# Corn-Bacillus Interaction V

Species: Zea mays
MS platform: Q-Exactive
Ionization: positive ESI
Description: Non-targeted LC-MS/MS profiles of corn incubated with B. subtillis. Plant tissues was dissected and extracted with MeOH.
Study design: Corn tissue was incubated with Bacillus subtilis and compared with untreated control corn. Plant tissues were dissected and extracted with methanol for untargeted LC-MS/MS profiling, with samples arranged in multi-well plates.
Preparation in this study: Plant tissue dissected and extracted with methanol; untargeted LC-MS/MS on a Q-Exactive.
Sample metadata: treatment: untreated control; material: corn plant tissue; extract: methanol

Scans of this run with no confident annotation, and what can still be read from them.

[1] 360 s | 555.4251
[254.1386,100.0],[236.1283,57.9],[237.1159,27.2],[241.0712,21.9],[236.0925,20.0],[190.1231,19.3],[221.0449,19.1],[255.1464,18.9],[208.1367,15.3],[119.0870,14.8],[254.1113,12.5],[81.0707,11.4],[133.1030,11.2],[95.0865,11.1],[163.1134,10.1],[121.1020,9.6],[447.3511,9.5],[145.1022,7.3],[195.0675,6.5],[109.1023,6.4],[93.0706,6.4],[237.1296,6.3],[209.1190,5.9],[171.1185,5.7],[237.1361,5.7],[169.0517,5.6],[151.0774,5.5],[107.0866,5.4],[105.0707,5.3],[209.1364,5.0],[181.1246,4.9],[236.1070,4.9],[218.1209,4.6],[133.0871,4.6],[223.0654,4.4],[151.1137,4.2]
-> Low-mass fragments fit 145.1022 C11H13+, 105.0707 C8H9+, 95.0865 C7H11+, 93.0706 C7H9+, 81.0707 C6H9+.

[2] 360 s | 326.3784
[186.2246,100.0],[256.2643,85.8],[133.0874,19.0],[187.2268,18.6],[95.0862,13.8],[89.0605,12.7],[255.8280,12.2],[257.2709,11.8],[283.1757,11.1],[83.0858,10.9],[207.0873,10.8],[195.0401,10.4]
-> Low-mass fragments fit 95.0862 C7H11+, 89.0605 C4H9O2+, 83.0858 C6H11+.

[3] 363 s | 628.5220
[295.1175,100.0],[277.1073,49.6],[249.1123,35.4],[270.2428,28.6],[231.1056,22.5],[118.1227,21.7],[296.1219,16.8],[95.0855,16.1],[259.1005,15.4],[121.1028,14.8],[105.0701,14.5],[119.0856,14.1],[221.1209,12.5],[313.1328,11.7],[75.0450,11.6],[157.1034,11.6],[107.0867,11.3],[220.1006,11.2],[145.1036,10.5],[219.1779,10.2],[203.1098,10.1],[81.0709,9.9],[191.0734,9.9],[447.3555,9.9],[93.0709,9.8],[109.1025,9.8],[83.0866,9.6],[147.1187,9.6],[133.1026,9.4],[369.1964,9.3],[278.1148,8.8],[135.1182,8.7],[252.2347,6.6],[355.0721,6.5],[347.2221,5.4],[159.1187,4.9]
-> Low-mass fragments fit 119.0856 C9H11+, 118.1227 C6H16NO+, 105.0701 C8H9+, 95.0855 C7H11+, 93.0709 C7H9+, 81.0709 C6H9+, 75.0450 C3H7O2+.

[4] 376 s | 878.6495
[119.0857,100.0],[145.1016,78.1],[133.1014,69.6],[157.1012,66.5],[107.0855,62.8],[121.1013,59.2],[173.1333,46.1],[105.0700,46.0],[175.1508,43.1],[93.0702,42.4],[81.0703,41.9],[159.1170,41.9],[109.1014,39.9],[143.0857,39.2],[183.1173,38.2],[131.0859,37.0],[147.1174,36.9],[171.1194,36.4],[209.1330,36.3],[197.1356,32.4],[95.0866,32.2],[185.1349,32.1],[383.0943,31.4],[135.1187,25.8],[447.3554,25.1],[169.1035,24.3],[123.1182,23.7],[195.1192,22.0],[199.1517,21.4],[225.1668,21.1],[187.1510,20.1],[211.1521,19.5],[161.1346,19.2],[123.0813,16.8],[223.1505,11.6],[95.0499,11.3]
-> Low-mass fragments fit 173.1333 C13H17+, 159.1170 C12H15+, 157.1012 C12H13+, 147.1174 C11H15+, 145.1016 C11H13+, 143.0857 C11H11+, 133.1014 C10H13+, 131.0859 C10H11+, 123.0813 C8H11O+, 119.0857 C9H11+, 109.1014 C8H13+, 107.0855 C8H11+, 105.0700 C8H9+, 95.0866 C7H11+, 95.0499 C6H7O+, 93.0702 C7H9+, 81.0703 C6H9+.

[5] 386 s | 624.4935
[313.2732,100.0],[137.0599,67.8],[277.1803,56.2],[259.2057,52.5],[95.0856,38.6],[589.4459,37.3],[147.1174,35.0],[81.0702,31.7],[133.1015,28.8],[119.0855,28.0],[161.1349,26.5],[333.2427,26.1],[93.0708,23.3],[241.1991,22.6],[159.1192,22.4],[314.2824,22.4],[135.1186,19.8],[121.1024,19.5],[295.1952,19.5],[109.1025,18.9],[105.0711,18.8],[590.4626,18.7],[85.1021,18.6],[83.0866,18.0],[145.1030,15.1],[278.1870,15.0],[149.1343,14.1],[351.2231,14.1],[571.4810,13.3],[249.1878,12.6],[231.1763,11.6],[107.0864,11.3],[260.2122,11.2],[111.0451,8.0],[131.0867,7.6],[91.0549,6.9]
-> Low-mass fragments fit 147.1174 C11H15+, 133.1015 C10H13+, 119.0855 C9H11+, 111.0451 C6H7O2+, 107.0864 C8H11+, 95.0856 C7H11+, 93.0708 C7H9+, 91.0549 C7H7+, 85.1021 C6H13+, 81.0702 C6H9+.

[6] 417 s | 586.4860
[135.1168,100.0] = C10H15+,[291.2318,90.7] = C19H31O2+,[121.1012,82.5],[93.0700,81.0] = C7H9+,[107.0856,61.5] = C8H11+,[149.1325,50.4] = C11H17+,[79.0545,40.1] = C6H7+,[81.0709,39.5] = C6H9+,[95.0857,35.4] = C7H11+,[109.1012,33.4] = C8H13+,[133.1012,30.0] = C10H13+,[119.0857,29.2] = C9H11+,[159.1189,22.8],[147.1189,22.3],[161.1349,21.7],[163.1501,20.5],[292.2396,20.4] = C19H32O2+•,[105.0712,20.3],[145.1034,18.1],[259.2088,17.8],[175.1508,17.6],[173.1348,16.5],[241.1993,16.5],[91.0548,12.7] = C7H7+,[163.1133,7.2],[149.0979,6.9],[150.1380,6.7],[123.1176,6.6] = C9H15+,[83.0863,5.9] = C6H11+,[567.4812,5.8],[157.1028,5.8],[117.0709,5.5] = C9H9+,[108.0899,5.4],[203.1448,5.4],[97.1019,5.3] = C7H13+,[213.1671,5.3]
-> Best ion formula, uncertain: C37H64NO4+. Estimated probability 0.69.
